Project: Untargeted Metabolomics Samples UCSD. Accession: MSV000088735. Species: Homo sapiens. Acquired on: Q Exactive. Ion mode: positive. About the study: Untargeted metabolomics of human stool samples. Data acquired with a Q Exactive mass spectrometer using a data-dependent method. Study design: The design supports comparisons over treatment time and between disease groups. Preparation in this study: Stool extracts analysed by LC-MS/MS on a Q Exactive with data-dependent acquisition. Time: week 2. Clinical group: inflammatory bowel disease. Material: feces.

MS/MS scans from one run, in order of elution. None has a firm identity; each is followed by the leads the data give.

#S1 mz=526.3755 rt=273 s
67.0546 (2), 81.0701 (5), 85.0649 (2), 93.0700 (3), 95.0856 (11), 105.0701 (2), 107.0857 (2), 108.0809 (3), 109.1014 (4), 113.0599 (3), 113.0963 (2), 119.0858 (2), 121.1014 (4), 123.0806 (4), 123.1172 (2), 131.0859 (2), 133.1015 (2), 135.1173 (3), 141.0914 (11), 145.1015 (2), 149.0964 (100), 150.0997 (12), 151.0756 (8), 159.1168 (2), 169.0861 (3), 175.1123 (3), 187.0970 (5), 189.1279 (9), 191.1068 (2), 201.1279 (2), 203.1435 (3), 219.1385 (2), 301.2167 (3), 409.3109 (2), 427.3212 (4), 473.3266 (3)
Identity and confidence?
Fragments with one fitting formula: 149.0964 C10H13O+, 141.0914 C8H13O2+, 95.0856 C7H11+. Formula candidates: C29H52NO7+, score 0.49.

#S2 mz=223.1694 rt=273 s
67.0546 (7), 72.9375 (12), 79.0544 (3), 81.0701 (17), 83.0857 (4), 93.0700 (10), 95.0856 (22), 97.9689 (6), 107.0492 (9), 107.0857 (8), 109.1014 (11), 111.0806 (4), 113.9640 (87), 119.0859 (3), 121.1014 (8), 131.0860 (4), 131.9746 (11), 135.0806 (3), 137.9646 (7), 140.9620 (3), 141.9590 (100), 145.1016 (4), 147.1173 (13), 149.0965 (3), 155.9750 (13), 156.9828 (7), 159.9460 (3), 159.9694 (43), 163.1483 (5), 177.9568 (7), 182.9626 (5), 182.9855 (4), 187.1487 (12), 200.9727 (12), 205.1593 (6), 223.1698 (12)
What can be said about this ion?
Best ion formula, uncertain: C14H23O2+. Some main peaks are unassigned, so the spectrum may be mixed.

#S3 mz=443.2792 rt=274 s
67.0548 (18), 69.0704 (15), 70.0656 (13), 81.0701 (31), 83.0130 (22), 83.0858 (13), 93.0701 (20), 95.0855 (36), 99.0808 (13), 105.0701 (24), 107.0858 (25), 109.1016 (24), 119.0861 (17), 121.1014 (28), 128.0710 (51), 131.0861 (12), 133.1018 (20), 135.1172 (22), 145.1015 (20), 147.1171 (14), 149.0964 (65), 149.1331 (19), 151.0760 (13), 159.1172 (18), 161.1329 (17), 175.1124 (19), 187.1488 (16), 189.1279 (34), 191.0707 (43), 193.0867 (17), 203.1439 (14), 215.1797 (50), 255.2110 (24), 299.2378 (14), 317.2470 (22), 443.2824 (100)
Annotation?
Fragments with one fitting formula: 161.1329 C12H17+, 159.1172 C12H15+, 151.0760 C9H11O2+, 149.1331 C11H17+, 149.0964 C10H13O+, 147.1171 C11H15+, 145.1015 C11H13+, 135.1172 C10H15+, 133.1018 C10H13+, 131.0861 C10H11+, 128.0710 C6H10NO2+, 121.1014 C9H13+, 119.0861 C9H11+, 109.1016 C8H13+, 107.0858 C8H11+, 105.0701 C8H9+, 99.0808 C6H11O+, 95.0855 C7H11+, 93.0701 C7H9+, 83.0858 C6H11+, 83.0130 C4H3O2+, 81.0701 C6H9+, 70.0656 C4H8N+, 69.0704 C5H9+, 67.0548 C5H7+. Possible markers: 70.0656 (proline immonium).

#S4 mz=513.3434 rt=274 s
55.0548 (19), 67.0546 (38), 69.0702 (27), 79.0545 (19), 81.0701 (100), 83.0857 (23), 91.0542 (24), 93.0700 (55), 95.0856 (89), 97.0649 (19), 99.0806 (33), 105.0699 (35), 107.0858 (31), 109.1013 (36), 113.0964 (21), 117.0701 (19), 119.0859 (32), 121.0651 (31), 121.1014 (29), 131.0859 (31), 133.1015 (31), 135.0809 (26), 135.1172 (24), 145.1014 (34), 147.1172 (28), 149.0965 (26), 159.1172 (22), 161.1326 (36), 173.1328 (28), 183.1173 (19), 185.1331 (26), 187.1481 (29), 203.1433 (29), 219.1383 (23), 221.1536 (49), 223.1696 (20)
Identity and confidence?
Best ion formula, uncertain: C28H49O8+. This ion alone may not settle the call. (p = 0.81).
Assigned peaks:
55.0548 C4H7+
67.0546 C5H7+
69.0702 C5H9+
79.0545 C6H7+
81.0701 C6H9+
83.0857 C6H11+
91.0542 C7H7+
93.0700 C7H9+
95.0856 C7H11+
97.0649 C6H9O+
99.0806 C6H11O+
105.0699 C8H9+
107.0858 C8H11+
109.1013 C8H13+
113.0964 C7H13O+
117.0701 C9H9+
119.0859 C9H11+
121.0651 C8H9O+
121.1014 C9H13+
131.0859 C10H11+
133.1015 C10H13+
135.0809 C9H11O+
135.1172 C10H15+
145.1014 C11H13+
147.1172 C11H15+
149.0965 C10H13O+
159.1172 C12H15+
161.1326 C12H17+
173.1328 C13H17+
183.1173 C14H15+
185.1331 C14H17+
187.1481 C14H19+
203.1433 C14H19O+
219.1383 C14H19O2+
221.1536 C14H21O2+
223.1696 C14H23O2+

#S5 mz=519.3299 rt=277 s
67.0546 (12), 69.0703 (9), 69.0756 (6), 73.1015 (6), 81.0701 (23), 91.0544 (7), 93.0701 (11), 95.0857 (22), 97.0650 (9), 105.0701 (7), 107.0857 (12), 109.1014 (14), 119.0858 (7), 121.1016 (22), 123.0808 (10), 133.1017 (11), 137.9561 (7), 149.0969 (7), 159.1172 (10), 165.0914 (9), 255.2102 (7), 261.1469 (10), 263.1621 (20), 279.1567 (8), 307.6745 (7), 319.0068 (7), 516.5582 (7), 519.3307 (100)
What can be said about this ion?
Best ion formula, uncertain: C28H48NaO7+. (p = 0.59).
Assigned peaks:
67.0546 C5H7+
69.0703 C5H9+
73.1015 C5H13+
81.0701 C6H9+
91.0544 C7H7+
93.0701 C7H9+
95.0857 C7H11+
97.0650 C6H9O+
105.0701 C8H9+
107.0857 C8H11+
109.1014 C8H13+
119.0858 C9H11+
121.1016 C9H13+
123.0808 C8H11O+
133.1017 C10H13+
149.0969 C10H13O+
159.1172 C12H15+
165.0914 C10H13O2+
261.1469 C14H22NaO3+
263.1621 C14H24NaO3+
279.1567 C14H24NaO4+
519.3307 C28H48NaO7+ (precursor)

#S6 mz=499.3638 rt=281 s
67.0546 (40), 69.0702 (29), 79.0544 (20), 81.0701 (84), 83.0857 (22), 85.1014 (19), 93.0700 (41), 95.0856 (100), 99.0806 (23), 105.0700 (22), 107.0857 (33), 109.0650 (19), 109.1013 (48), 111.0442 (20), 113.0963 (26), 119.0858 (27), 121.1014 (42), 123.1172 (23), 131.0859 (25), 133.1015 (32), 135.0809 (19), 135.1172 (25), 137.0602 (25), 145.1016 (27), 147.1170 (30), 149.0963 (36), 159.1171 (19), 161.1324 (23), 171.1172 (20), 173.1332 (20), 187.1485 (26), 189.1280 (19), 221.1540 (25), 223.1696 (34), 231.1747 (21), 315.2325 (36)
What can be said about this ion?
Formula candidates: C28H51O7+, score 0.88. The first would be C28H50O7 as [M+H]+. If C28H51O7+: fragment formulas: 231.1747 C16H23O+, 223.1696 C14H23O2+, 221.1540 C14H21O2+, 189.1280 C13H17O+, 187.1485 C14H19+, 173.1332 C13H17+, 171.1172 C13H15+, 161.1324 C12H17+, 159.1171 C12H15+, 149.0963 C10H13O+, 147.1170 C11H15+, 145.1016 C11H13+, 137.0602 C8H9O2+, 135.1172 C10H15+, 135.0809 C9H11O+, 133.1015 C10H13+, 131.0859 C10H11+, 123.1172 C9H15+, 121.1014 C9H13+, 119.0858 C9H11+, 113.0963 C7H13O+, 111.0442 C6H7O2+, 109.1013 C8H13+, 109.0650 C7H9O+, 107.0857 C8H11+, 105.0700 C8H9+, 99.0806 C6H11O+, 95.0856 C7H11+, 93.0700 C7H9+, 85.1014 C6H13+, 83.0857 C6H11+, 81.0701 C6H9+, 79.0544 C6H7+, 69.0702 C5H9+, 67.0546 C5H7+.

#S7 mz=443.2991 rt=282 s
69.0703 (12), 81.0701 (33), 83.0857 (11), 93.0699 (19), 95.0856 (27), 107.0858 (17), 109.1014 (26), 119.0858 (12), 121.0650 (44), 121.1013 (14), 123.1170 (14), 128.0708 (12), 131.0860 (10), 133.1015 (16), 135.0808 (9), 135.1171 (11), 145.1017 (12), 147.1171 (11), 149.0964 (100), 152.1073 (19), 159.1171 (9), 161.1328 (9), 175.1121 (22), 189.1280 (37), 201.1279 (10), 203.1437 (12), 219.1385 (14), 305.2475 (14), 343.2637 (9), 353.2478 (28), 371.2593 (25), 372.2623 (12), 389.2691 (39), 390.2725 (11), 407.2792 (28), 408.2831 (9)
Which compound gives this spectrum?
Precursor loses 2 H2O to 407.2792. Fragments with one fitting formula: 161.1328 C12H17+, 159.1171 C12H15+, 152.1073 C9H14NO+, 149.0964 C10H13O+, 147.1171 C11H15+, 145.1017 C11H13+, 135.1171 C10H15+, 135.0808 C9H11O+, 133.1015 C10H13+, 131.0860 C10H11+, 128.0708 C6H10NO2+, 123.1170 C9H15+, 121.1013 C9H13+, 121.0650 C8H9O+, 119.0858 C9H11+, 109.1014 C8H13+, 107.0858 C8H11+, 95.0856 C7H11+, 93.0699 C7H9+, 83.0857 C6H11+, 81.0701 C6H9+, 69.0703 C5H9+.

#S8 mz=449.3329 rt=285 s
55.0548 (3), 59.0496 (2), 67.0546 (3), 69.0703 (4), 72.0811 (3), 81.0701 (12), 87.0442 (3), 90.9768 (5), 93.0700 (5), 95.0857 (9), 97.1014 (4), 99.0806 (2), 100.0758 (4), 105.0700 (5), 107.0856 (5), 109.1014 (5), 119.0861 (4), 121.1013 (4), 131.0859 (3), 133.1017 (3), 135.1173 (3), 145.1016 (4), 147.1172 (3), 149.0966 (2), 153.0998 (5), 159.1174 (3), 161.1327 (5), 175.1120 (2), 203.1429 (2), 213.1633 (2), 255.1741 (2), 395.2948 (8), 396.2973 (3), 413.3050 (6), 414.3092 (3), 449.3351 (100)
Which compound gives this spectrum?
Fragments with one fitting formula: 161.1327 C12H17+, 159.1174 C12H15+, 149.0966 C10H13O+, 147.1172 C11H15+, 145.1016 C11H13+, 135.1173 C10H15+, 133.1017 C10H13+, 131.0859 C10H11+, 121.1013 C9H13+, 119.0861 C9H11+, 109.1014 C8H13+, 107.0856 C8H11+, 105.0700 C8H9+, 100.0758 C5H10NO+, 99.0806 C6H11O+, 97.1014 C7H13+, 95.0857 C7H11+, 93.0700 C7H9+, 87.0442 C4H7O2+, 81.0701 C6H9+, 72.0811 C4H10N+, 69.0703 C5H9+, 67.0546 C5H7+, 59.0496 C3H7O+, 55.0548 C4H7+.

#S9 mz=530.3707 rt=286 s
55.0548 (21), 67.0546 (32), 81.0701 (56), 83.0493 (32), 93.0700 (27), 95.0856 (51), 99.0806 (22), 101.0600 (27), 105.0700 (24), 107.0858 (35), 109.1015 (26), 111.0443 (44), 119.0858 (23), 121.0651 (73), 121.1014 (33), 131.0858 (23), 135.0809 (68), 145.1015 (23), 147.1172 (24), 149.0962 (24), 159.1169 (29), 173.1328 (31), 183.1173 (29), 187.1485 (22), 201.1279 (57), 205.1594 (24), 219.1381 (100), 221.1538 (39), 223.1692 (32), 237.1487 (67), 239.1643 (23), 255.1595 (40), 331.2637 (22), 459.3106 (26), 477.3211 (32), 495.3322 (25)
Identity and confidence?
Best ion formula, uncertain: C28H52NO8+. This ion alone may not settle the call. (p = 0.58).
Assigned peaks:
55.0548 C4H7+
67.0546 C5H7+
81.0701 C6H9+
83.0493 C5H7O+
93.0700 C7H9+
95.0856 C7H11+
99.0806 C6H11O+
101.0600 C5H9O2+
105.0700 C8H9+
107.0858 C8H11+
109.1015 C8H13+
111.0443 C6H7O2+
119.0858 C9H11+
121.0651 C8H9O+
121.1014 C9H13+
131.0858 C10H11+
135.0809 C9H11O+
145.1015 C11H13+
147.1172 C11H15+
149.0962 C10H13O+
159.1169 C12H15+
173.1328 C13H17+
183.1173 C14H15+
187.1485 C14H19+
201.1279 C14H17O+
205.1594 C14H21O+
219.1381 C14H19O2+
221.1538 C14H21O2+
223.1692 C14H23O2+
237.1487 C14H21O3+
239.1643 C14H23O3+
255.1595 C14H23O4+
459.3106 C28H43O5+ (H9NO3 lost)
477.3211 C28H45O6+ (2 H2O + NH3 lost)
495.3322 C28H47O7+ (H2O + NH3 lost)

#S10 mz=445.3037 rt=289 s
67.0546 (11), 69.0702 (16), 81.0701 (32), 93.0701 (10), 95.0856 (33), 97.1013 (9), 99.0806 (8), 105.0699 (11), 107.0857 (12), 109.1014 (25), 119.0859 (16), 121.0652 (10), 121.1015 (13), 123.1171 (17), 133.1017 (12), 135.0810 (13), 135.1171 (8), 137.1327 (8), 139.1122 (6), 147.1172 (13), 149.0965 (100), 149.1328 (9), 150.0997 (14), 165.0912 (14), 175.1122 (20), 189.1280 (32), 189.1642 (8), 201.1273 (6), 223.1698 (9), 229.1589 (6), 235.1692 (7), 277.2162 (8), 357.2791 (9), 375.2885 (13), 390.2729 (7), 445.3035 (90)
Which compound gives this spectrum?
Best ion formula, uncertain: C24H42N2NaO4+. This ion alone may not settle the call. (p = 0.76).
Assigned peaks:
67.0546 C5H7+
69.0702 C5H9+
81.0701 C6H9+
93.0701 C7H9+
95.0856 C7H11+
97.1013 C7H13+
99.0806 C6H11O+
105.0699 C8H9+
107.0857 C8H11+
109.1014 C8H13+
119.0859 C9H11+
121.0652 C8H9O+
121.1015 C9H13+
123.1171 C9H15+
133.1017 C10H13+
135.0810 C9H11O+
135.1171 C10H15+
137.1327 C10H17+
139.1122 C9H15O+
147.1172 C11H15+
149.0965 C10H13O+
149.1328 C11H17+
165.0912 C10H13O2+
175.1122 C12H15O+
189.1280 C13H17O+
189.1642 C14H21+
201.1273 C14H17O+
223.1698 C14H23O2+
229.1589 C16H21O+
235.1692 C15H23O2+
277.2162 C18H29O2+
357.2791 C24H37O2+ (H5N2NaO2 lost)
375.2885 C22H40NaO3+ (C2H2N2O lost)
445.3035 C24H42N2NaO4+ (precursor)

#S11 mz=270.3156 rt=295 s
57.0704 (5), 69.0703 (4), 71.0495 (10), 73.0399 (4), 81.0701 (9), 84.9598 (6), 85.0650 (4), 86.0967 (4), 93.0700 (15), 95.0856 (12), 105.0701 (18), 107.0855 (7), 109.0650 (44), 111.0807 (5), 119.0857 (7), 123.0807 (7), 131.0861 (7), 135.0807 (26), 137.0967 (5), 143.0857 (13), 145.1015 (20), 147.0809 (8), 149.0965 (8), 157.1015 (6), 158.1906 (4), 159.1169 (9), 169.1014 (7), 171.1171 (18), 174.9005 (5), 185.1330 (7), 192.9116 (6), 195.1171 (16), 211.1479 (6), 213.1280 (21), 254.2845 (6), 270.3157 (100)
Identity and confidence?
Best ion formula, uncertain: C18H40N+. This spectrum alone may not be enough to confirm it.

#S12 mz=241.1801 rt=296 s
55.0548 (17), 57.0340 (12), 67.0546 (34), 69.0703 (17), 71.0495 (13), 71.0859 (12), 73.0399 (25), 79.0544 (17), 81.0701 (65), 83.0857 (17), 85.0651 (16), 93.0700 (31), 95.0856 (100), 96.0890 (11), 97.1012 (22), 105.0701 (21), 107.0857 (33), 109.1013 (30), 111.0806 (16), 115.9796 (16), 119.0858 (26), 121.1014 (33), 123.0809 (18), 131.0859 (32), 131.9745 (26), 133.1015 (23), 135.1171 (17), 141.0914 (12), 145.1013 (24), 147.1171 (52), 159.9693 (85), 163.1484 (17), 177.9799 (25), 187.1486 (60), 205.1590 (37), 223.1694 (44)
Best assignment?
Likely formula C14H24O3 ([M+H]+, ion C14H25O3+). (p = 0.75).
Assigned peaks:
55.0548 C4H7+
57.0340 C3H5O+
67.0546 C5H7+
69.0703 C5H9+
71.0495 C4H7O+
71.0859 C5H11+
79.0544 C6H7+
81.0701 C6H9+
83.0857 C6H11+
85.0651 C5H9O+
93.0700 C7H9+
95.0856 C7H11+
97.1012 C7H13+
105.0701 C8H9+
107.0857 C8H11+
109.1013 C8H13+
111.0806 C7H11O+
119.0858 C9H11+
121.1014 C9H13+
123.0809 C8H11O+
131.0859 C10H11+
135.1171 C10H15+
141.0914 C8H13O2+
145.1013 C11H13+ (C3H12O3 lost)
147.1171 C11H15+ (C3H10O3 lost)
163.1484 C12H19+ (C2H6O3 lost)
187.1486 C14H19+ (3 H2O lost)
205.1590 C14H21O+ (2 H2O lost)
223.1694 C14H23O2+ (H2O lost)

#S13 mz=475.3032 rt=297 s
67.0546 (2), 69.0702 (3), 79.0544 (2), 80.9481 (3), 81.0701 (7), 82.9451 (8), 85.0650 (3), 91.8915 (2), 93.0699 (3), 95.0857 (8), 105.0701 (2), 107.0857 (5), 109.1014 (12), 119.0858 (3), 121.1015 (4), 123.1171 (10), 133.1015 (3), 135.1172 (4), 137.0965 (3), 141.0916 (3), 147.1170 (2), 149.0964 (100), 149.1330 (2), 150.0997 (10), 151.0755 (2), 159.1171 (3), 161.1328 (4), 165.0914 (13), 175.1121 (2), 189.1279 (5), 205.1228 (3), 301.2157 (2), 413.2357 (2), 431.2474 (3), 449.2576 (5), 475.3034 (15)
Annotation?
Fragments with one fitting formula: 149.0964 C10H13O+, 123.1171 C9H15+, 109.1014 C8H13+, 107.0857 C8H11+, 95.0857 C7H11+, 81.0701 C6H9+. Formula candidates: C26H44NaO6+, score 0.25.

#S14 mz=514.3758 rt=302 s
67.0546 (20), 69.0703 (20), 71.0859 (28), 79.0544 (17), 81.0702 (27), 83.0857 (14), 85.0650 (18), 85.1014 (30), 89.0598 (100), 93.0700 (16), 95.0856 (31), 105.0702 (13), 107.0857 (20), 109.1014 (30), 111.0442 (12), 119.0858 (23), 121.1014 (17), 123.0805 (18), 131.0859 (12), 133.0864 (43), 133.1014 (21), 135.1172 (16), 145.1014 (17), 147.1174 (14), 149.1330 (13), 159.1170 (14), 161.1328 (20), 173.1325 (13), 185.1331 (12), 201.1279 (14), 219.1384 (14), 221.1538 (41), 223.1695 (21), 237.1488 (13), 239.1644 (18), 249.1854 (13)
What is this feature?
Fragments with one fitting formula: 173.1325 C13H17+, 161.1328 C12H17+, 159.1170 C12H15+, 149.1330 C11H17+, 147.1174 C11H15+, 145.1014 C11H13+, 135.1172 C10H15+, 133.1014 C10H13+, 133.0864 C6H13O3+, 131.0859 C10H11+, 123.0805 C8H11O+, 121.1014 C9H13+, 119.0858 C9H11+, 111.0442 C6H7O2+, 109.1014 C8H13+, 107.0857 C8H11+, 105.0702 C8H9+, 95.0856 C7H11+, 93.0700 C7H9+, 89.0598 C4H9O2+, 85.1014 C6H13+, 85.0650 C5H9O+, 83.0857 C6H11+, 81.0702 C6H9+, 79.0544 C6H7+, 71.0859 C5H11+, 69.0703 C5H9+, 67.0546 C5H7+. Possible markers: 133.0864 (polyethylene glycol unit), 89.0598 (polyethylene glycol unit). Formula candidates: C28H52NO7+, score 0.48.

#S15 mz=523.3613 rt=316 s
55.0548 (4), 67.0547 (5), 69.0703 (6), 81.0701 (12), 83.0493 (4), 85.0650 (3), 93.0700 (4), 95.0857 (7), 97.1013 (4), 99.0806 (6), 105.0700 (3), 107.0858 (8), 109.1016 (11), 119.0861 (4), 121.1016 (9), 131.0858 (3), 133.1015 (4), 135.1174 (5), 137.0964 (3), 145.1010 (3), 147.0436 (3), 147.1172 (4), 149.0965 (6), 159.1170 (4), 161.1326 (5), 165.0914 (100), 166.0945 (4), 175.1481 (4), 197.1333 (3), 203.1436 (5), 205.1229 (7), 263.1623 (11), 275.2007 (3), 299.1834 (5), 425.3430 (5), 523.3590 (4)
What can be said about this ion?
Fragments with one fitting formula: 149.0965 C10H13O+, 135.1174 C10H15+, 121.1016 C9H13+, 109.1016 C8H13+, 107.0858 C8H11+, 99.0806 C6H11O+, 95.0857 C7H11+, 81.0701 C6H9+, 69.0703 C5H9+. Formula candidates: C34H51O2S+, score 0.42; C28H52NaO7+, score 0.13.

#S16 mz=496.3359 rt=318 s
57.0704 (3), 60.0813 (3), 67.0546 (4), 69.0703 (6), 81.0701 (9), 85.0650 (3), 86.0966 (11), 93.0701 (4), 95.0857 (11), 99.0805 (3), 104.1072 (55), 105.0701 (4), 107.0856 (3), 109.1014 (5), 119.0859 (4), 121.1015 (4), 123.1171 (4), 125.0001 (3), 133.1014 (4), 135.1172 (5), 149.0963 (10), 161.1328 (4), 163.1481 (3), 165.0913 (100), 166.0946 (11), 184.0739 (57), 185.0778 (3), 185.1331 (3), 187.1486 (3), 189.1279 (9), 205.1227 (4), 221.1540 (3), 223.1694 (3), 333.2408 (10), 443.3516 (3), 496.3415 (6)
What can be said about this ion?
Fragments with one fitting formula: 149.0963 C10H13O+, 135.1172 C10H15+, 109.1014 C8H13+, 104.1072 C5H14NO+, 95.0857 C7H11+, 86.0966 C5H12N+, 81.0701 C6H9+, 69.0703 C5H9+. Possible markers: 104.1072 (choline).
